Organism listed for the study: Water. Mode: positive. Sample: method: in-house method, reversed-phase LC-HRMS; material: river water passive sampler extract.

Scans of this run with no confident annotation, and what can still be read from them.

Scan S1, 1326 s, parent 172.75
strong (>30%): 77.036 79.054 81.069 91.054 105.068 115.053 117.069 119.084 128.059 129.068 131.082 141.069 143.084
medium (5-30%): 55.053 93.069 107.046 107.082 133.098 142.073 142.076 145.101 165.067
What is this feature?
Formula: undetermined. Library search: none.

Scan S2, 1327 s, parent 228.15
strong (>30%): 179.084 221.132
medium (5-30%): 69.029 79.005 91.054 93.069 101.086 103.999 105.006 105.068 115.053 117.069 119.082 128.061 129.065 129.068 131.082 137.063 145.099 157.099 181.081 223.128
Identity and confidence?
Formula: undetermined. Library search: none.

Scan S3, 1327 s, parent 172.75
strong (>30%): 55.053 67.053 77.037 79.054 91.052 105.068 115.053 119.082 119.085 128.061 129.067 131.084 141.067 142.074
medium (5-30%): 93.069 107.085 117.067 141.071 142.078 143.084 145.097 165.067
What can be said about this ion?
Formula: undetermined. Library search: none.

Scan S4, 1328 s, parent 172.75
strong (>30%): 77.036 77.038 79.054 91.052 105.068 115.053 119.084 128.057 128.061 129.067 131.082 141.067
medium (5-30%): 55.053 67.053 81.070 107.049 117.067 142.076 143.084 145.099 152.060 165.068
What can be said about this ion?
Formula: undetermined. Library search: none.

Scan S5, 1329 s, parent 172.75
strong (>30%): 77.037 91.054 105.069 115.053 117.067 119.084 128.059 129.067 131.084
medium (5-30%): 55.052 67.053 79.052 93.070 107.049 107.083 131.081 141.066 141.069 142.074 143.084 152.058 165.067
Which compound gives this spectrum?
Formula: undetermined. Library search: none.

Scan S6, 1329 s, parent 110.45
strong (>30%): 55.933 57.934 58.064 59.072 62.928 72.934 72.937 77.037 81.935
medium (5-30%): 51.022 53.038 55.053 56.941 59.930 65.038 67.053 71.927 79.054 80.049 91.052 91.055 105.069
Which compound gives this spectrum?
Formula: undetermined. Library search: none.

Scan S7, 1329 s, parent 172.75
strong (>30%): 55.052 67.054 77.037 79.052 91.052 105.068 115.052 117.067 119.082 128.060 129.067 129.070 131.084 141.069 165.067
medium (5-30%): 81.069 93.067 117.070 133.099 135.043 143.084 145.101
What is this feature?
Formula: undetermined. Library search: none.

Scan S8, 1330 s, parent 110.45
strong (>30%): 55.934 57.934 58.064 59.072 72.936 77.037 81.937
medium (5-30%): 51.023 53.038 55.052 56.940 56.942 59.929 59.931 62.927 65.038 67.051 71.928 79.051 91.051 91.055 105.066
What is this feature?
Formula: undetermined. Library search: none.

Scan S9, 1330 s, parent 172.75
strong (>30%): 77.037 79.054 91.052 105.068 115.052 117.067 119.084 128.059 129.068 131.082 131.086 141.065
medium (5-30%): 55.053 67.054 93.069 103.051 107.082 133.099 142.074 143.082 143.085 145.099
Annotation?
Formula: undetermined. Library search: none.

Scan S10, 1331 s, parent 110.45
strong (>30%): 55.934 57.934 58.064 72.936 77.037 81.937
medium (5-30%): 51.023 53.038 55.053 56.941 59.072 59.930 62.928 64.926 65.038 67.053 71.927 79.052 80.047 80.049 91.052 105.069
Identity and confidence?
Formula: undetermined. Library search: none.

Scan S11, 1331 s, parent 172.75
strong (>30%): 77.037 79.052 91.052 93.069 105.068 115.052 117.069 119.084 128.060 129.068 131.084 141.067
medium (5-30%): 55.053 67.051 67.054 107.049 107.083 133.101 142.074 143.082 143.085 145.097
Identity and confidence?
Formula: undetermined. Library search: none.

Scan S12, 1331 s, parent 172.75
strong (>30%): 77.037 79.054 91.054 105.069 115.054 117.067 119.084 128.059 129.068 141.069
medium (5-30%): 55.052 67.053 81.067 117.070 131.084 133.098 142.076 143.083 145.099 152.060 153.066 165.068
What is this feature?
Formula: undetermined. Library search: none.

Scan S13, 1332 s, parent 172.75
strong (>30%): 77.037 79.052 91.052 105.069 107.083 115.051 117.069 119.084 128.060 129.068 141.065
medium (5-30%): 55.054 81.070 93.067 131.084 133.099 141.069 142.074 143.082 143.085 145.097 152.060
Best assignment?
Formula: undetermined. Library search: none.

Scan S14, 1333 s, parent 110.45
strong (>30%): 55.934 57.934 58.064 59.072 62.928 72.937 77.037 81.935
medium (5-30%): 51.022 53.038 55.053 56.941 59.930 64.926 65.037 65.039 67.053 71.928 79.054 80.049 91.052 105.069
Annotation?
Formula: undetermined. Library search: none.

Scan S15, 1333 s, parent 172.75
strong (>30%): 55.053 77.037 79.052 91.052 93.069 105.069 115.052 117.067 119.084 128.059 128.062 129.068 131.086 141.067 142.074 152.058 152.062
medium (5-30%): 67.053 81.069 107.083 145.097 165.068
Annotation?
Formula: undetermined. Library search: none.

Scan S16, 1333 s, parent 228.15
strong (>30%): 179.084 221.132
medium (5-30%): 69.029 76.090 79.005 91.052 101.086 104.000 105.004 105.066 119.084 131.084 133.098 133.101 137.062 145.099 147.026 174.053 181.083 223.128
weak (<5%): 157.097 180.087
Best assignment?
Formula: undetermined. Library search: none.

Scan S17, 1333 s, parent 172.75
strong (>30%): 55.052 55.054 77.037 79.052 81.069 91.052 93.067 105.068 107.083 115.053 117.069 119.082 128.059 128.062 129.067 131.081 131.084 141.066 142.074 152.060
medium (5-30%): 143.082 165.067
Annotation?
Formula: undetermined. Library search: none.

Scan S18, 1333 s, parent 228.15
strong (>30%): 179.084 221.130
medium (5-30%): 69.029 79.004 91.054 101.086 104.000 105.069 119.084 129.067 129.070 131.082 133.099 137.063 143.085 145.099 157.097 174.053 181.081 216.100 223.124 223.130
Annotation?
Fragments with one fitting formula: 129.070 C10H9+. Formula: undetermined. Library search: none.

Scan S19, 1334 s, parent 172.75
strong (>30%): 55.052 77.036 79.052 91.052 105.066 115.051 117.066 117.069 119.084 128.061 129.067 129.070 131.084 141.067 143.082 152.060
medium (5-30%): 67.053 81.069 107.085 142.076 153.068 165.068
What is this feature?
Formula: undetermined. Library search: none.

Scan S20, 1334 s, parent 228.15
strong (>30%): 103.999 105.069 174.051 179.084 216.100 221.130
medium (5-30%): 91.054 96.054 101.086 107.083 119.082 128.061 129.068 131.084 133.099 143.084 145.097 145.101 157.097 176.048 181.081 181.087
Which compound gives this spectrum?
Formula: undetermined. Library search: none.

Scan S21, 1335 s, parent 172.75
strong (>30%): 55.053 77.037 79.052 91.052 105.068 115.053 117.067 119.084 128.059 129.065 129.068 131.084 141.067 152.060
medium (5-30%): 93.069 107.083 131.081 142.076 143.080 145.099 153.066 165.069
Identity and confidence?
Formula: undetermined. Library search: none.

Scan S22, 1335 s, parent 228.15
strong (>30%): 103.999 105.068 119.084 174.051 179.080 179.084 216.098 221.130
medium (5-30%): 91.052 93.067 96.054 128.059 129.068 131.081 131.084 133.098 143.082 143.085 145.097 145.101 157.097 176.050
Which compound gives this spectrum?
Formula: undetermined. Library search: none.
